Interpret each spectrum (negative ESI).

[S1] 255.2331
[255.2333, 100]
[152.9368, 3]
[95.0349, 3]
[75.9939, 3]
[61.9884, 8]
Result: Best ion formula, uncertain: C16H31O2-. Eluted at 381 s. Collision energy 77.

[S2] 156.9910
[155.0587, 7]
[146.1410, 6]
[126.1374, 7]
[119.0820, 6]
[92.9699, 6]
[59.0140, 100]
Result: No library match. No formula scored well. Losses from the precursor: H3PO4 to 59.0140. Eluted at 376 s. Collision energy 77.

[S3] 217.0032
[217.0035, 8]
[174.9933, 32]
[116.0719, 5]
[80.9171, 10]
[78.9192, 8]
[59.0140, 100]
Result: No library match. Ranked ion formulas (unconfirmed): C4H11O6P2- (score 0.14, explains 66%). Losses from the precursor: C2H2O to 174.9933. Eluted at 376 s. Collision energy 77.

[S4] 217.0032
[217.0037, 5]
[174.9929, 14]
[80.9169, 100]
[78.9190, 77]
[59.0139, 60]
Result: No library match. No formula scored well. The spectrum may be mixed. Eluted at 373 s. Collision energy 77.

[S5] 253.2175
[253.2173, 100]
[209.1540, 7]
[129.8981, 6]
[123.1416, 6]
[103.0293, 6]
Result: C16H29O2-; most likely C16H30O2 as [M-H]-. No structure assigned. Eluted at 378 s. Collision energy 77.

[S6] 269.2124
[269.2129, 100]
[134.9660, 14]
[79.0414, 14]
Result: Best ion formula, uncertain: C16H29O3-. This scan alone may not settle the call. Eluted at 381 s. Collision energy 77.

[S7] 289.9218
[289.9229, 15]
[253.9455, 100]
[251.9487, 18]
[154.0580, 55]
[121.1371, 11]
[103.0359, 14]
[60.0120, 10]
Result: Likely inorganic or metal-containing ion. (p = 0.80). Eluted at 380 s. Collision energy 77.

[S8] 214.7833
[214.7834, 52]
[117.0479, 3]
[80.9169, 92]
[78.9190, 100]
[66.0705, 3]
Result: Likely inorganic or metal-containing ion. (p = 0.65). Eluted at 374 s. Collision energy 77.

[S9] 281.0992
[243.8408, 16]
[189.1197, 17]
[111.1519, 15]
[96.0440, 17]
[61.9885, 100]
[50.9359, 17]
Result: Best ion formula, uncertain: C9H17N2O8-. (p = 0.72). Eluted at 380 s. Collision energy 77.

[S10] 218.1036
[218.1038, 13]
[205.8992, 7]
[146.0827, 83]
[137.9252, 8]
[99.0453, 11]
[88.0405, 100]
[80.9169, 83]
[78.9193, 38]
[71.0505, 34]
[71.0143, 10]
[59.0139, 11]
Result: Likely pantothenic acid, CC(C)(CO)C(O)C(=O)NCCC(=O)O (C9H17NO5, [M-H]-). Class: Organooxygen compounds. (p = 0.75). Eluted at 372 s. Collision energy 77.
Candidates for C9H17NO5 [M-H]-, with the chance of each: pantothenic acid, CC(C)(CO)C(O)C(=O)NCCC(=O)O (75%); CC(C)(CO)C(O)C(=O)OCCC(N)=O (6%); none of these (19%)
Peak formulas, by exact mass: 218.1038 = precursor; 146.0827 = C6H12NO3- (*NC(=O)C(O)C(C)(C)CO); 99.0453 = C5H7O2-; 88.0405 = C3H6NO2-; 71.0505 = C4H7O- (*C(C)(C)CO); 71.0143 = C3H3O2-; 59.0139 = C2H3O2- acetate or sugar cross-ring ion

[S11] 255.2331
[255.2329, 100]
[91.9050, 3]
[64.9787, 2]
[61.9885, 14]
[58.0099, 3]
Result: Best ion formula, uncertain: C16H31O2-. Eluted at 378 s. Collision energy 77.

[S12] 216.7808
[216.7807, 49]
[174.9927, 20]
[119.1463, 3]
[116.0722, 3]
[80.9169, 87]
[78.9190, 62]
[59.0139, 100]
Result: Likely inorganic or metal-containing ion. (p = 0.80). Eluted at 374 s. Collision energy 77.

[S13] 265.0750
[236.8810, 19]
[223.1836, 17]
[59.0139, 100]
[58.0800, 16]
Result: Best ion formula, uncertain: C10H17O6S-. This scan alone may not settle the call. (p = 0.87). Eluted at 382 s. Collision energy 77.
Peak formulas, by exact mass: 59.0139 = C2H3O2-

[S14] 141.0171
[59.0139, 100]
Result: Best ion formula, uncertain: C4H6NaO4-. Another ion of the same compound would help confirm this. (p = 0.79). Eluted at 372 s. Collision energy 77.
Peak formulas, by exact mass: 59.0139 = C2H3O2-

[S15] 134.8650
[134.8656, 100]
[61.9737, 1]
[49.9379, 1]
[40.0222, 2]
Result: Likely inorganic or metal-containing ion. This scan alone may not settle the call. (p = 0.76). Eluted at 375 s. Collision energy 77.

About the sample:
Instrument: Thermo Orbitrap Exploris 240
Run type: pooled QC
Run details: material: Bacterial cells
Project: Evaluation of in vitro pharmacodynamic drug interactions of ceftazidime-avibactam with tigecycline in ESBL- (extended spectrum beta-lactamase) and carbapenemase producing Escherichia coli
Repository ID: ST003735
